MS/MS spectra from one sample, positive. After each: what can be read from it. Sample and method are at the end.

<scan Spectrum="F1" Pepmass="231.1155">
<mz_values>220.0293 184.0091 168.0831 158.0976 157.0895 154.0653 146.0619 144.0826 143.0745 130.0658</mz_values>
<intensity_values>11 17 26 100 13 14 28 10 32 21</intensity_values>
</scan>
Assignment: Likely Tetrahydroharman-3-carboxylic acid, CC1NC(C(=O)O)Cc2c1[nH]c1ccccc21 (C13H14N2O2, [M+H]+). Confidence 0.83. It comes off at 2.8 min.
Peak assignments: m/z 158.0976 C11H12N+ (C2H3NO2 lost); m/z 154.0653 C11H8N+ (C2H7NO2 lost); m/z 146.0619 C9H8NO+ (C4H7NO lost); m/z 144.0826 C10H10N+ (C3H5NO2 lost); m/z 130.0658 C9H8N+ indolylmethyl (quinolinium)
Structure candidates for C13H14N2O2 [M+H]+, most likely first: Tetrahydroharman-3-carboxylic acid, CC1NC(C(=O)O)Cc2c1[nH]c1ccccc21, p=0.83; other, p=0.17

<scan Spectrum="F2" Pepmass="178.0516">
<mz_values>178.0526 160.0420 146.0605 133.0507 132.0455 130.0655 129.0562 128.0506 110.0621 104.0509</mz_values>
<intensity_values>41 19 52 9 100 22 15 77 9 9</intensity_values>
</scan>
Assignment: Likely formula C9H7NO3 ([M+H]+, ion C9H8NO3+). It comes off at 2.8 min.

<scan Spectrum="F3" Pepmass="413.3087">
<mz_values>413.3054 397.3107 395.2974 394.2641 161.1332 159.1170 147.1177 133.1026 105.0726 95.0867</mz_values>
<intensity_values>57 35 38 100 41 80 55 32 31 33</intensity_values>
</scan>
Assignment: Tentative composition C27H41O3+. This scan alone may not settle the call. Confidence 0.84. It comes off at 5.2 min.
Peak assignments: m/z 413.3054 C27H41O3+ (precursor); m/z 395.2974 C27H39O2+ (H2O lost); m/z 161.1332 C12H17+; m/z 159.1170 C12H15+; m/z 147.1177 C11H15+; m/z 133.1026 C10H13+; m/z 95.0867 C7H11+
Structure candidates for C27H40O3 [M+H]+, most likely first: Calcipotriol, C=C1C(=CC=C2CCCC3(C)C2CCC3C(C)C=CC(O)C2CC2)CC(O)CC1O, p=0.08; C=C1C(=CC=C2CCCC3(C)C2CCC3C(C)C=C=CC(C)(C)O)CC(O)CC1O, p=0.04; C=C1C(=CC=C2CCCC3(C)C(C(C)CC=CC(C)(C)O)=CCC23)CC(O)CC1O, p=0.03; other, p=0.85

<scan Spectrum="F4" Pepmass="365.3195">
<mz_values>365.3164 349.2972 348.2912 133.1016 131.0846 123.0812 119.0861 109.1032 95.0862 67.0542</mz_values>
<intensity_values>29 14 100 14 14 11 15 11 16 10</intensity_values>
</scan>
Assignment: Tentative composition C22H41N2O2+. Confidence 0.77. It comes off at 5.0 min.
Peak assignments: m/z 365.3164 C22H41N2O2+ (precursor); m/z 348.2912 C22H38NO2+ (NH3 lost); m/z 133.1016 C10H13+; m/z 131.0846 C10H11+; m/z 123.0812 C8H11O+; m/z 119.0861 C9H11+; m/z 109.1032 C8H13+; m/z 95.0862 C7H11+; m/z 67.0542 C5H7+
Structure candidates for C22H40N2O2 [M+H]+, most likely first: N-(4-aminobutanoyl)octadeca-9,12-dienamide, CCCCCC=CCC=CCCCCCCCC(=O)NC(=O)CCCN, p=0.39; other, p=0.61

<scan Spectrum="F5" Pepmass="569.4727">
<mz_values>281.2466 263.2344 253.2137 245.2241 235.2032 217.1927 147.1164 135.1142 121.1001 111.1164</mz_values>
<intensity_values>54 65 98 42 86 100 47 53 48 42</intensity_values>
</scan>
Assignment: Tentative composition C34H65O6+. This ion alone may not settle the call. Confidence 0.51. It comes off at 8.2 min.
Peak assignments: m/z 281.2466 C18H33O2+; m/z 263.2344 C18H31O+; m/z 253.2137 C16H29O2+; m/z 245.2241 C18H29+; m/z 235.2032 C16H27O+; m/z 147.1164 C11H15+; m/z 121.1001 C9H13+; m/z 111.1164 C8H15+

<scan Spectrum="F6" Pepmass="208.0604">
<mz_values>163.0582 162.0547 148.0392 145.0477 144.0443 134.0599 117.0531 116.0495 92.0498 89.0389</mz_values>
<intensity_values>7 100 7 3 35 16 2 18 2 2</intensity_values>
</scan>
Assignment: Likely formula C10H9NO4 ([M+H]+, ion C10H10NO4+). This scan alone may not settle the call. Confidence 0.91. It comes off at 2.3 min.
Peak assignments: m/z 162.0547 C9H8NO2+ (CH2O2 lost); m/z 148.0392 C8H6NO2+ (C2H4O2 lost); m/z 144.0443 C9H6NO+ (CH2O2 + H2O lost); m/z 134.0599 C8H8NO+ (C2H2O3 lost); m/z 116.0495 C8H6N+ (C2H4O4 lost)
Structure candidates for C10H9NO4 [M+H]+, most likely first: 2-(7-hydroxy-2-oxo-1,3-dihydroindol-3-yl)acetic acid, O=C(O)CC1C(=O)Nc2c(O)cccc21, p=0.12; 2-(6-hydroxy-2-oxo-1,3-dihydroindol-3-yl)acetic acid, O=C(O)CC1C(=O)Nc2cc(O)ccc21, p=0.04; 2-(5-hydroxy-2-oxo-1,3-dihydroindol-3-yl)acetic acid, O=C(O)CC1C(=O)Nc2ccc(O)cc21 (in silico), p=0.03; other, p=0.81

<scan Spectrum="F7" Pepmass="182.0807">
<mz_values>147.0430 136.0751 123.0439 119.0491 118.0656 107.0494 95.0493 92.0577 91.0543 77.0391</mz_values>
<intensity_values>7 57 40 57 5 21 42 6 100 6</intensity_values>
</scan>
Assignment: Likely Tyrosine, NC(Cc1ccc(O)cc1)C(=O)O (C9H11NO3, [M+H]+). Confidence 0.90. It comes off at 0.4 min.
Peak assignments: m/z 147.0430 C9H7O2+ (H2O + NH3 lost); m/z 136.0751 C8H10NO+ tyrosine immonium; m/z 123.0439 C7H7O2+ (C2H5NO lost); m/z 119.0491 C8H7O+ (CH5NO2 lost); m/z 118.0656 C8H8N+ (CH2O2 + H2O lost); m/z 107.0494 C7H7O+ hydroxybenzyl; m/z 95.0493 C6H7O+ (*c1ccc(O)cc1); m/z 91.0543 C7H7+ benzyl/tropylium; m/z 77.0391 C6H5+ phenyl
Structure candidates for C9H11NO3 [M+H]+, most likely first: Tyrosine, NC(Cc1ccc(O)cc1)C(=O)O, p=0.90; other, p=0.10

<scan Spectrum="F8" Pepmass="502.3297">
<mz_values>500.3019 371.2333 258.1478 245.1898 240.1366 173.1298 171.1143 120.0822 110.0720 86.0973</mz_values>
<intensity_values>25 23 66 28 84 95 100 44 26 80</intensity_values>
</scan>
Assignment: Tentative composition C23H44N5O7+. Confidence 0.65. It comes off at 3.7 min.
Peak assignments: m/z 245.1898 C17H25O+; m/z 173.1298 C8H17N2O2+; m/z 171.1143 C8H15N2O2+; m/z 120.0822 C8H10N+; m/z 110.0720 C5H8N3+; m/z 86.0973 C5H12N+

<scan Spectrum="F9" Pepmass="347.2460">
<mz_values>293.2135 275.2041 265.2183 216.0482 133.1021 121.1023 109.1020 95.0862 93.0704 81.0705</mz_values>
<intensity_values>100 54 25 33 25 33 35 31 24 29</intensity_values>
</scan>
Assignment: Likely formula C18H34O6 ([M+H]+, ion C18H35O6+). Confidence 0.97. It comes off at 4.7 min.
Peak assignments: m/z 293.2135 C18H29O3+ (3 H2O lost); m/z 275.2041 C18H27O2+ (H8O4 lost); m/z 265.2183 C17H29O2+ (CH6O4 lost); m/z 133.1021 C10H13+; m/z 121.1023 C9H13+; m/z 109.1020 C8H13+; m/z 95.0862 C7H11+; m/z 93.0704 C7H9+; m/z 81.0705 C6H9+
Structure candidates for C18H34O6 [M+H]+, most likely first: Phloionic acid, O=C(O)CCCCCCCC(O)C(O)CCCCCCCC(=O)O, p=0.30; other, p=0.70

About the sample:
Species: Mus musculus
Acquired on: maXis
Preparation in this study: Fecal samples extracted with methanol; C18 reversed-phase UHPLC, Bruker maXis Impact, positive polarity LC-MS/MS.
Extract: methanol
Material: feces
Method: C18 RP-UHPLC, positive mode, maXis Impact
Title: SEED Mouse Fecal
Accession: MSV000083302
